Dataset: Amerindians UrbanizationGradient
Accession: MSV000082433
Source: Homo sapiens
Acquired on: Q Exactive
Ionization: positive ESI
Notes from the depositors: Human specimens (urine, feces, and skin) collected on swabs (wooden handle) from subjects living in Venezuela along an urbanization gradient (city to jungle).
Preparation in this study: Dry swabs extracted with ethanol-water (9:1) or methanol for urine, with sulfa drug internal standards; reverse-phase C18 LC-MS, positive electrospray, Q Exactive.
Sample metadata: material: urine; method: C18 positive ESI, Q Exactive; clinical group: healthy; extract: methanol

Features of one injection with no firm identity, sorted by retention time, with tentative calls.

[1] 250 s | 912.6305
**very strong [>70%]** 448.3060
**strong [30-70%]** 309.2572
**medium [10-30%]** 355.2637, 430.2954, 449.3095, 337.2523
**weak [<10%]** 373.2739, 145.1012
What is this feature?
C52H86N3O10+; most likely C26H41NO5 as [2M+NH4]+. No structure assigned. Class: Steroids and steroid derivatives. Another ion of the same compound would help confirm this. Estimated probability 0.88.
Annotated peaks: 448.3060 = C26H42NO5+; 430.2954 = C26H40NO4+; 373.2739 = C24H37O3+; 355.2637 = C24H35O2+; 337.2523 = C24H33O+; 309.2572 = C23H33+; 145.1012 = C11H13+

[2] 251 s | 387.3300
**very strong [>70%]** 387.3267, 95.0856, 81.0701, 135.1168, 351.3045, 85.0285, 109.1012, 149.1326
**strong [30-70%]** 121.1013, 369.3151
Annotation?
Small ions: 149.1326 C11H17+, 135.1168 C10H15+, 121.1013 C9H13+, 109.1012 C8H13+, 95.0856 C7H11+, 85.0285 C4H5O2+, 81.0701 C6H9+. Formula: undetermined. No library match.

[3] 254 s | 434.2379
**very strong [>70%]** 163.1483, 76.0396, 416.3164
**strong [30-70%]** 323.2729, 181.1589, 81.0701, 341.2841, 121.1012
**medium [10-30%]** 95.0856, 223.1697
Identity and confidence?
Best ion formula, uncertain: C20H36NO9+. A better scan would help confirm this. Estimated probability 0.74.
Annotated peaks: 223.1697 = C14H23O2+; 181.1589 = C12H21O+; 163.1483 = C12H19+; 121.1012 = C9H13+; 95.0856 = C7H11+; 81.0701 = C6H9+

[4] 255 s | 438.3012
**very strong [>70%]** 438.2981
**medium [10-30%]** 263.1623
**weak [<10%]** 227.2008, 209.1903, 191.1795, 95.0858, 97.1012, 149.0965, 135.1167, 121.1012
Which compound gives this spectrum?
Small ions: 149.0965 C10H13O+, 135.1167 C10H15+, 121.1012 C9H13+, 97.1012 C7H13+, 95.0858 C7H11+. Ranked ion formulas (unconfirmed): C23H45NNaO3S+, score 0.11. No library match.

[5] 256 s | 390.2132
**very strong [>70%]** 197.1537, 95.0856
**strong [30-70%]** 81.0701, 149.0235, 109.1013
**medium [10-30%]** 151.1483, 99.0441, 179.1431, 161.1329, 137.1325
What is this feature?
Best ion formula, uncertain: C18H32NO8+. Estimated probability 0.53.
Annotated peaks: 197.1537 = C12H21O2+; 179.1431 = C12H19O+; 161.1329 = C12H17+; 151.1483 = C11H19+; 149.0235 = C8H5O3+; 137.1325 = C10H17+; 109.1013 = C8H13+; 99.0441 = C5H7O2+; 95.0856 = C7H11+; 81.0701 = C6H9+

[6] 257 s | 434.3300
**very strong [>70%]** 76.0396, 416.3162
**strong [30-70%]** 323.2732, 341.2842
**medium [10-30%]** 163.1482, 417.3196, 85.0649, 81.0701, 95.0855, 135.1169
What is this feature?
Small ions: 163.1482 C12H19+, 135.1169 C10H15+, 95.0855 C7H11+, 85.0649 C5H9O+, 81.0701 C6H9+, 76.0396 C2H6NO2+. Formula: undetermined. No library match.

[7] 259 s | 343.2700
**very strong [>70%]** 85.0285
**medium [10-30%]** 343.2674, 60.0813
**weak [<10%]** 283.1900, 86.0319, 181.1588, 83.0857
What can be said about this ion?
Small ions: 85.0285 C4H5O2+, 60.0813 C3H10N+. Often a marker: 85.0285 (the acylcarnitine marker); isomers are possible. Ranked ion formulas (unconfirmed): C17H35N4O3+, score 0.49. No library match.

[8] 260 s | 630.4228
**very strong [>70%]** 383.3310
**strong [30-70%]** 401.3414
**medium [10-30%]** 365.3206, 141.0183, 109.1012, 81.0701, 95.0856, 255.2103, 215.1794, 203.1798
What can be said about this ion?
C33H60NO10+; most likely C33H56O10 as [M+NH4]+. No structure assigned. Class: Steroids and steroid derivatives. Estimated probability 0.97.
Annotated peaks: 401.3414 = C27H45O2+; 255.2103 = C19H27+; 215.1794 = C16H23+; 203.1798 = C15H23+; 141.0183 = C6H5O4+; 109.1012 = C8H13+; 95.0856 = C7H11+; 81.0701 = C6H9+

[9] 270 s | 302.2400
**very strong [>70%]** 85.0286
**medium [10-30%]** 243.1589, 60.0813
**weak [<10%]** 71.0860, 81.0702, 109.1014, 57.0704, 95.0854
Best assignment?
Small ions: 85.0286 C4H5O2+, 81.0702 C6H9+, 71.0860 C5H11+, 60.0813 C3H10N+. Often a marker: 85.0286 (the acylcarnitine marker); isomers are possible. Formula: undetermined. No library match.

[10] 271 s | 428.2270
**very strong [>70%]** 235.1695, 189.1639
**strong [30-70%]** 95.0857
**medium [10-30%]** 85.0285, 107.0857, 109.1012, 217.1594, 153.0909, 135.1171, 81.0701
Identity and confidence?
C21H34NO8+; most likely C21H30O8 as [M+NH4]+. No structure assigned. Estimated probability 0.90.
Annotated peaks: 235.1695 = C15H23O2+; 217.1594 = C15H21O+; 189.1639 = C14H21+; 153.0909 = C9H13O2+; 135.1171 = C10H15+; 109.1012 = C8H13+; 107.0857 = C8H11+; 95.0857 = C7H11+; 85.0285 = C4H5O2+; 81.0701 = C6H9+

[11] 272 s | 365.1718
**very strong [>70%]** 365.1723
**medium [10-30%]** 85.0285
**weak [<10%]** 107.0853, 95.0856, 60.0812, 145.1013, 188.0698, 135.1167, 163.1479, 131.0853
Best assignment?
C18H30KO5+; most likely C18H30O5 as [M+K]+. No structure assigned. Another ion of the same compound would help confirm this. Estimated probability 0.70.
Annotated peaks: 365.1723 = C18H30KO5+ precursor; 163.1479 = C12H19+; 145.1013 = C11H13+; 135.1167 = C10H15+; 131.0853 = C10H11+; 107.0853 = C8H11+; 95.0856 = C7H11+; 85.0285 = C4H5O2+

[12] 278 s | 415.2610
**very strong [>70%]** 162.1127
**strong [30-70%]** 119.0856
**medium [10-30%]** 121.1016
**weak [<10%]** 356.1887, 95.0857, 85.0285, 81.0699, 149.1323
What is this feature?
Small ions: 162.1127 C7H16NO3+, 149.1323 C11H17+, 121.1016 C9H13+, 119.0856 C9H11+, 95.0857 C7H11+, 85.0285 C4H5O2+, 81.0699 C6H9+. Ranked ion formulas (unconfirmed): C24H35N2O4+, score 0.09. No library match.

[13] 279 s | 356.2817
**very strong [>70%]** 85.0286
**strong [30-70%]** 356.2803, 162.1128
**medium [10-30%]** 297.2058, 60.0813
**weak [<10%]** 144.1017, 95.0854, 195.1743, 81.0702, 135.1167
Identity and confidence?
C20H38NO4+; most likely C20H37NO4 as [M+H]+. No structure assigned. Class: Fatty Acyls. Estimated probability 0.88.
Annotated peaks: 356.2803 = C20H38NO4+ precursor; 297.2058 = C17H29O4+ (C3H9N lost); 195.1743 = C13H23O+; 162.1128 = C7H16NO3+; 144.1017 = C7H14NO2+; 135.1167 = C10H15+; 95.0854 = C7H11+; 85.0286 = C4H5O2+; 81.0702 = C6H9+; 60.0813 = C3H10N+

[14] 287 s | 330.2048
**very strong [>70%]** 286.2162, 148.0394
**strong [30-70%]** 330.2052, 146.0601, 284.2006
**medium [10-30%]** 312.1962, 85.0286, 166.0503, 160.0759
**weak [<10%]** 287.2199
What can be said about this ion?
Mass differences fit CO2 to 286.2162, CH2O2 to 284.2006. Ranked ion formulas (unconfirmed): C20H28NO3+, score 0.89. Top candidate: [M+H]+ of C20H27NO3. Under C20H28NO3+: fragments: 312.1962 C20H26NO2+, 286.2162 C19H28NO+, 284.2006 C19H26NO+, 166.0503 C8H8NO3+, 160.0759 C10H10NO+, 148.0394 C8H6NO2+, 146.0601 C9H8NO+, 85.0286 C4H5O2+. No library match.

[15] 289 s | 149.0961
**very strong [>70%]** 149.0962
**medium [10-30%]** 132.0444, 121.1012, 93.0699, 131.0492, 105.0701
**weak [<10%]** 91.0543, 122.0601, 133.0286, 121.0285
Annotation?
Composition C10H13O+; not identified further. Estimated probability 1.00.
Annotated peaks: 149.0962 = C10H13O+ precursor; 121.1012 = C9H13+ (CO lost); 105.0701 = C8H9+ (C2H4O lost); 93.0699 = C7H9+ (C3H4O lost); 91.0543 = C7H7+ (C3H6O lost)

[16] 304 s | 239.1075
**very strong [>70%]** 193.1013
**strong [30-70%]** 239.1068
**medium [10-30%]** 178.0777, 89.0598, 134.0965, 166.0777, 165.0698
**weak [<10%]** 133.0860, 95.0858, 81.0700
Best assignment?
C16H15O2+; most likely C16H14O2 as [M+H]+. No structure assigned. Estimated probability 0.76.
Annotated peaks: 239.1068 = C16H15O2+ precursor; 193.1013 = C15H13+ (CH2O2 lost); 178.0777 = C14H10+•; 166.0777 = C13H10+•; 165.0698 = C13H9+ (C3H6O2 lost); 81.0700 = C6H9+
Structure candidates, most likely first: Cicloprofen, CC(C(=O)O)c1ccc2c(c1)Cc1ccccc1-2 as [M+H]+, p=0.13; 2-[4-[hydroxy(phenyl)methyl]phenyl]propanoic acid, CC(C(=O)O)c1ccc(C(O)c2ccccc2)cc1 as [M+H-H2O]+, p=0.05; something else, p=0.82

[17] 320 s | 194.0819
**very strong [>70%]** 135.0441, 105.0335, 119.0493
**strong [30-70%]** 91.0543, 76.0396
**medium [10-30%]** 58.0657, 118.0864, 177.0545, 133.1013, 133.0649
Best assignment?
C10H12NO3+; most likely C10H11NO3 as [M+H]+. No structure assigned. Estimated probability 0.74.
Annotated peaks: 177.0545 = C10H9O3+ (NH3 lost); 135.0441 = C8H7O2+ (C2H5NO lost); 133.0649 = C9H9O+ (CH3NO2 lost); 119.0493 = C8H7O+ (C2H5NO2 lost); 105.0335 = C7H5O+ (C3H7NO2 lost); 91.0543 = C7H7+; 76.0396 = C2H6NO2+; 58.0657 = C3H8N+

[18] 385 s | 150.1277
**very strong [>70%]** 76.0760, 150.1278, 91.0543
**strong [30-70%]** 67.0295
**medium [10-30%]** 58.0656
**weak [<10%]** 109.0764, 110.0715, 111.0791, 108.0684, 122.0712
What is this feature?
Composition C10H16N+; not identified further.

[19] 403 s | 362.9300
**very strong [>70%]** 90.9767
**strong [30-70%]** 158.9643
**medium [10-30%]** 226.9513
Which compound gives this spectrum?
Reads as salt cluster ion (C2H9O10SNa6+). Estimated probability 0.97.

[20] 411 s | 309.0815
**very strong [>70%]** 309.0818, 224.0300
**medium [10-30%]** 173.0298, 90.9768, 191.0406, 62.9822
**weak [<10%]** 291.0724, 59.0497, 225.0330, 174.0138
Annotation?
Small ions: 59.0497 C3H7O+. Ranked ion formulas (unconfirmed): C15H18ClN2OS+, score 0.33. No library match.

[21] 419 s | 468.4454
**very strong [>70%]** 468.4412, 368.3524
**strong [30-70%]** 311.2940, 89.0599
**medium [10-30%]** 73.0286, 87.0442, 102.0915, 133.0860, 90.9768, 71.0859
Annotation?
Small ions: 102.0915 C5H12NO+, 89.0599 C4H9O2+, 87.0442 C4H7O2+, 73.0286 C3H5O2+, 71.0859 C5H11+. Often a marker: 89.0599 (polyethylene glycol unit); isomers are possible. Formula: undetermined. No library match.

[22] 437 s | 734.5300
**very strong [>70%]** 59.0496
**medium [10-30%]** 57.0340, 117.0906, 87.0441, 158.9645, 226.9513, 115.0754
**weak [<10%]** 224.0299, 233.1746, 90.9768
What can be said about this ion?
Small ions: 87.0441 C4H7O2+, 59.0496 C3H7O+, 57.0340 C3H5O+. Formula: undetermined. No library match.

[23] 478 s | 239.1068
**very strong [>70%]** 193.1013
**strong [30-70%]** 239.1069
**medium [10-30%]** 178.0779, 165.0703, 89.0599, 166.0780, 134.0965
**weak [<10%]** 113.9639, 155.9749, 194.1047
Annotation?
C16H15O2+; most likely C16H14O2 as [M+H]+. No structure assigned. Estimated probability 0.75.
Annotated peaks: 239.1069 = C16H15O2+ precursor; 193.1013 = C15H13+ (CH2O2 lost); 178.0779 = C14H10+•; 166.0780 = C13H10+•; 165.0703 = C13H9+ (C3H6O2 lost)
Structure candidates, most likely first: Cicloprofen, CC(C(=O)O)c1ccc2c(c1)Cc1ccccc1-2 as [M+H]+, p=0.13; 2-[4-[hydroxy(phenyl)methyl]phenyl]propanoic acid, CC(C(=O)O)c1ccc(C(O)c2ccccc2)cc1 as [M+H-H2O]+, p=0.05; something else, p=0.82

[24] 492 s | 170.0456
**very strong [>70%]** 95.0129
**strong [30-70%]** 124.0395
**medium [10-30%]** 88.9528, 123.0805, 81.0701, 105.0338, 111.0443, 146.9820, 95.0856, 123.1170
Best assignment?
[M+H]+ of C7H7NO4; probably N-(2-furoyl)glycine, O=C(O)CNC(=O)c1ccco1 or a near isomer.
